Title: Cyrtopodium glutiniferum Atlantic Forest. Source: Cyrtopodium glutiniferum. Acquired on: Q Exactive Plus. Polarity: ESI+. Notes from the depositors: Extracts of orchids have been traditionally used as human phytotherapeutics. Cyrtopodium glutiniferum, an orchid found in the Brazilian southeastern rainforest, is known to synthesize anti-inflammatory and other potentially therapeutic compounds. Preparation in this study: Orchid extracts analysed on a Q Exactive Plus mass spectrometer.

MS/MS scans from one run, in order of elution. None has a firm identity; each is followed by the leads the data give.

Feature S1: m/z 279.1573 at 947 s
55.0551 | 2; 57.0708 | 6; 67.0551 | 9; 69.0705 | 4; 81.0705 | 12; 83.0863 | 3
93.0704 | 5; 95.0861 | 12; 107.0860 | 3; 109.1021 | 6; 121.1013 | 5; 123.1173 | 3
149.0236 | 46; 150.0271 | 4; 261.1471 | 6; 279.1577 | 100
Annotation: Mass differences fit H2O to 261.1471. Best ion formula, uncertain: C14H24NaO4+. (p = 0.72)

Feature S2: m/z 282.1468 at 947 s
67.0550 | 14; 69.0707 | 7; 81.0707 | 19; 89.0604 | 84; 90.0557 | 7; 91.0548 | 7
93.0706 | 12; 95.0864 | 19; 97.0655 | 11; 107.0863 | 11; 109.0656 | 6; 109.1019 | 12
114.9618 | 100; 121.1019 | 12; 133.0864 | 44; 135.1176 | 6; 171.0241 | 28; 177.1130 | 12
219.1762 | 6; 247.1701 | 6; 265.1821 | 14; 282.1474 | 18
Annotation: Best ion formula, uncertain: C13H25KNO3+. Another ion of the same compound would help confirm this. (p = 0.73)

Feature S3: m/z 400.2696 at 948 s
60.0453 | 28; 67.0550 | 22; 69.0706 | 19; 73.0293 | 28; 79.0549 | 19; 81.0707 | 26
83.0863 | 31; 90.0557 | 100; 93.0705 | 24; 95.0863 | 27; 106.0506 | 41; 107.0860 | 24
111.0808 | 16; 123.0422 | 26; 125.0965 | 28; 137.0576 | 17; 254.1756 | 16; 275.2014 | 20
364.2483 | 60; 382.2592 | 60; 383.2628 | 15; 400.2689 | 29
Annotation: Mass differences fit H2O to 382.2592. Likely formula C21H37NO6 ([M+H]+, ion C21H38NO6+). (p = 0.88)

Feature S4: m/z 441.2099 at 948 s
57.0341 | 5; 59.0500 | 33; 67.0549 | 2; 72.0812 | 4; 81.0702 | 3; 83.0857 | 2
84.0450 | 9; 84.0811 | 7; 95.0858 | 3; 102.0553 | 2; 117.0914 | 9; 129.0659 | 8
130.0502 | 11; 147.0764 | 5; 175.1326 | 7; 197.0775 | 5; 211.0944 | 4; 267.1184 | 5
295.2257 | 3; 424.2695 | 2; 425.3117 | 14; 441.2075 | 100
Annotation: By mass alone: 130.0502 C5H8NO3+, 117.0914 C6H13O2+, 84.0450 C4H6NO+. Often a marker: 84.0450 (glutamate or glutamine fragment); isomers are possible. Formula: undetermined. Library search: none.

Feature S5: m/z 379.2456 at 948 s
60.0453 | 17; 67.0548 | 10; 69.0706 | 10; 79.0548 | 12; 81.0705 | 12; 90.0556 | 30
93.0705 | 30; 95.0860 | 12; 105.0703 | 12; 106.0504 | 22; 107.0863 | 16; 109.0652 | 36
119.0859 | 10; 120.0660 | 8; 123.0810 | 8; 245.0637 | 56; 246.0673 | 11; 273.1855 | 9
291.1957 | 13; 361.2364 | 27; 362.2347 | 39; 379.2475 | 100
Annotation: Mass differences fit H2O to 361.2364. Best ion formula, uncertain: C20H36NaO5+. Another ion of the same compound would help confirm this. (p = 0.75)

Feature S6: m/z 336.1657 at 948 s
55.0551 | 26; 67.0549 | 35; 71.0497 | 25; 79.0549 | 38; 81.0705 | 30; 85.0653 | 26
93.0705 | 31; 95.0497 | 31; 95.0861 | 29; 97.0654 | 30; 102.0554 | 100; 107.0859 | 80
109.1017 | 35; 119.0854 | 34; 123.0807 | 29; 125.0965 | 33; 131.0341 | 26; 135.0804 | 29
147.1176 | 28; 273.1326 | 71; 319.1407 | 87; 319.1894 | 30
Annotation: Mass differences fit NH3 to 319.1407. Best ion formula, uncertain: C14H26NO8+. (p = 0.63)

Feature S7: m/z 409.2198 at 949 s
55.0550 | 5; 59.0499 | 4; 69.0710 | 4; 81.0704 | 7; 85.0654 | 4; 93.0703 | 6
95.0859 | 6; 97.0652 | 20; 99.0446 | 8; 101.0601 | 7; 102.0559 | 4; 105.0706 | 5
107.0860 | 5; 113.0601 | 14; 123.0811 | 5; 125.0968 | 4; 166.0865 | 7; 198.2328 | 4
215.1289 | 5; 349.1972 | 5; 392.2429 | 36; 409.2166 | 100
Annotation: By mass alone: 113.0601 C6H9O2+, 99.0446 C5H7O2+, 97.0652 C6H9O+. Formula: undetermined. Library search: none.

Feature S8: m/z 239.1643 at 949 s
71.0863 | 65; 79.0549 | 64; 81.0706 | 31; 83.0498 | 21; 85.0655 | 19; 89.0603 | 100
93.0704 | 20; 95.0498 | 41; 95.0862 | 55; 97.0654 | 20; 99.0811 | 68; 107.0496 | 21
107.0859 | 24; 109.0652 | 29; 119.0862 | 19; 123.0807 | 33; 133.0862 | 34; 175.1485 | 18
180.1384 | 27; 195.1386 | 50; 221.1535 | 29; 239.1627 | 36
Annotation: Mass differences fit H2O to 221.1535, CH2O2 + H2O to 175.1485. Likely the lipid FA 14:3;O (C14H22O3, [M+H]+). (p = 0.71)

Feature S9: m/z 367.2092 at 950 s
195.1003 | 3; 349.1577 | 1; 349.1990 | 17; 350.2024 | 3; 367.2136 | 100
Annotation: Mass differences fit H2O to 349.1990. Tentative formulas, best first: C18H32NaO6+ (73% of fragment height); C24H31OS+ (56% of fragment height). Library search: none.

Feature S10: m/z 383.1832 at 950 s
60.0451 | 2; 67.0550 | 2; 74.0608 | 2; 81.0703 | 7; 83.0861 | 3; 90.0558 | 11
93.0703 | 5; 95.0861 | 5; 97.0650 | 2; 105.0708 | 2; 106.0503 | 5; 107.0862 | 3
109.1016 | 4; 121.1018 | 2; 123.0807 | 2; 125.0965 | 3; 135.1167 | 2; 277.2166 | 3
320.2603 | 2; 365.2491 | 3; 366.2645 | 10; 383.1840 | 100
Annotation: By mass alone: 95.0861 C7H11+, 90.0558 C3H8NO2+, 81.0703 C6H9+. Formula: undetermined. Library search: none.

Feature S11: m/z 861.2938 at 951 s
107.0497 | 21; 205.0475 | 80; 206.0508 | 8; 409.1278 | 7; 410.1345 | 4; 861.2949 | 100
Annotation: Best ion formula, uncertain: C43H50NaO17+. (p = 0.65).
Chance of each structure for C43H50O17 [M+Na]+: 0.13 COc1cc(C(O)C(CO)Oc2c(OC)cc(C(O)C(CO)Oc3c(OC)cc(C4Oc5c(OC)cc(C=CC=O)cc5C4CO)cc3OC)cc2OC)cc(OC)c1O (in silico); 0.87 none of these

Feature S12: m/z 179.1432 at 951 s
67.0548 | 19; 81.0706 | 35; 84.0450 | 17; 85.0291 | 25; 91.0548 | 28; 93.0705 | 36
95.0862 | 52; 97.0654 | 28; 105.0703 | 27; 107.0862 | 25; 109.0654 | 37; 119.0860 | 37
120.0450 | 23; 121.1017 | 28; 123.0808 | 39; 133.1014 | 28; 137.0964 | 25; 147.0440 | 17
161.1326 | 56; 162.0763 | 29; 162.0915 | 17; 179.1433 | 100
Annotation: Mass differences fit H2O to 161.1326, C3H6 to 137.0964, C2H6O to 133.1014, C4H8 to 123.0808. By mass alone: 123.0808 C8H11O+, 109.0654 C7H9O+, 95.0862 C7H11+. Formula: undetermined. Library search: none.

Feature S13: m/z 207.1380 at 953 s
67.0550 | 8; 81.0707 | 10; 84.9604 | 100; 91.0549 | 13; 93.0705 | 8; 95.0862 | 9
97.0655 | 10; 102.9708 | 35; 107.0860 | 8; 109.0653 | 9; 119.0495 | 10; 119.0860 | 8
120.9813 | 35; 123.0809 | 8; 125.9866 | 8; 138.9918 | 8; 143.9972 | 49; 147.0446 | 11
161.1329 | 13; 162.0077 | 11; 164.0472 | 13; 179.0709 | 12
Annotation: Mass differences fit CH2O2 to 161.1329. The ion is C13H19O2+. Some main peaks are unassigned, so the spectrum may be mixed.

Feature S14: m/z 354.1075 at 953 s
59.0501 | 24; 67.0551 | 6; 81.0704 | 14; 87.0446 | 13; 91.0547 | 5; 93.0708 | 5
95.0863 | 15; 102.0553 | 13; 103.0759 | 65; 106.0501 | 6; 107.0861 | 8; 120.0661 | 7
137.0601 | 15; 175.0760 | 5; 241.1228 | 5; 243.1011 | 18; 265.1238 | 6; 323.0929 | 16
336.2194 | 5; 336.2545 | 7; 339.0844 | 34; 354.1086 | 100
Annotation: By mass alone: 103.0759 C5H11O2+, 95.0863 C7H11+, 81.0704 C6H9+. Formula: undetermined. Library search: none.

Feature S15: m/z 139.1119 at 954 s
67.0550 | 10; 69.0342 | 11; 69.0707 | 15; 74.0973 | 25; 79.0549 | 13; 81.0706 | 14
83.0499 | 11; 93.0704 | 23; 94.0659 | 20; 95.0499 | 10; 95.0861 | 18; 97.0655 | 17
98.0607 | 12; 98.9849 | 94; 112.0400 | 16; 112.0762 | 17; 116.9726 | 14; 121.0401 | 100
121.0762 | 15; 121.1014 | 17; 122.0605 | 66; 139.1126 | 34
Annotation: Mass differences fit H2O to 121.1014, C3H6 to 97.0655, C2H6O to 93.0704, C4H8 to 83.0499. Likely formula C9H14O ([M+H]+, ion C9H15O+). Some main peaks are unassigned, so the spectrum may be mixed.

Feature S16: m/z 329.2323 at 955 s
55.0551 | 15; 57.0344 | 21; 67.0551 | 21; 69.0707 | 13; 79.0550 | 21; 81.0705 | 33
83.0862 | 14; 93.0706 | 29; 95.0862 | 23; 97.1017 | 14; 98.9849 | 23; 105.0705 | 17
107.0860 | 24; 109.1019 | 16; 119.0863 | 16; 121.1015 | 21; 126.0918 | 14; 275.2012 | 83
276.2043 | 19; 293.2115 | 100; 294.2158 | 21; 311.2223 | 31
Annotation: Mass differences fit H2O to 311.2223, 2 H2O to 293.2115, 3 H2O to 275.2012. Likely formula C18H32O5 ([M+H]+, ion C18H33O5+). (p = 0.72)

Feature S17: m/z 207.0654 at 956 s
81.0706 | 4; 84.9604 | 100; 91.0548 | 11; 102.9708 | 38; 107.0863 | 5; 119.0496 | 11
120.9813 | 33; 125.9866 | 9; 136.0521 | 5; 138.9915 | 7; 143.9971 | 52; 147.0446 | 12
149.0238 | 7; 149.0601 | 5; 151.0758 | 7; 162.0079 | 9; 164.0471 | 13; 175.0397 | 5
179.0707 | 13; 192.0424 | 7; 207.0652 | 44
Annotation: Mass differences fit CO to 179.0707, C2H4O2 to 147.0446. The ion is C11H11O4+. Some main peaks are unassigned, so the spectrum may be mixed.

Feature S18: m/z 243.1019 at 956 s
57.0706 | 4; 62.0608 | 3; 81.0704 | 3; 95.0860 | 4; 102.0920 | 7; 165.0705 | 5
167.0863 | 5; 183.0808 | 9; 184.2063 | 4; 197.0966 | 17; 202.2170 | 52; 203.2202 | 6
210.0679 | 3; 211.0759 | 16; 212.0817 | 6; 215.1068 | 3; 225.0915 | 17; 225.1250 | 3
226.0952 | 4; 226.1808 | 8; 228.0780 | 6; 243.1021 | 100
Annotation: Mass differences fit H2O to 225.0915, CH4O to 211.0759, CH2O2 to 197.0966, C2H4O2 to 183.0808. Likely formula C15H14O3 ([M+H]+, ion C15H15O3+).

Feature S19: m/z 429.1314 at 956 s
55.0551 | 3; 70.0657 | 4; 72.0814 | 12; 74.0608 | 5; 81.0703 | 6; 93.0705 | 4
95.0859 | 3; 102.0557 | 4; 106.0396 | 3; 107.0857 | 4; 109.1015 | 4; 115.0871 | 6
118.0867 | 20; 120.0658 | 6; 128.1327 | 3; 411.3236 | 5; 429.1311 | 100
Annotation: By mass alone: 118.0867 C5H12NO2+, 115.0871 C5H11N2O+, 72.0814 C4H10N+. Tentative formulas, best first: C22H17N6O4+ (80% of fragment height). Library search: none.

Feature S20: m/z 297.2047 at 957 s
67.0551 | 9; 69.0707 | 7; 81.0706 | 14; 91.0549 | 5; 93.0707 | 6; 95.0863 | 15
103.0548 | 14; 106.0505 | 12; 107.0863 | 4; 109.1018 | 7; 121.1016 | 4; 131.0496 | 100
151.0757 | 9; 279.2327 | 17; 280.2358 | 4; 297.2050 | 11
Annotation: Best ion formula, uncertain: C15H30NaO4+. A better scan would help confirm this.

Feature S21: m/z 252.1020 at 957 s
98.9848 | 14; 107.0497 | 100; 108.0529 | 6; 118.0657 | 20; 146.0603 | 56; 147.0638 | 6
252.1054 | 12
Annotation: Likely formula C16H13NO2 ([M+H]+, ion C16H14NO2+). (p = 0.79)

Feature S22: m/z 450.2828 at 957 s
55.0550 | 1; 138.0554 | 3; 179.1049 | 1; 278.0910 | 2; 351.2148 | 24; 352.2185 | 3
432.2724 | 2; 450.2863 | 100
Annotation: By mass alone: 138.0554 C7H8NO2+. Tentative formulas, best first: C23H41NNaO6+ (59% of fragment height). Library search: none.
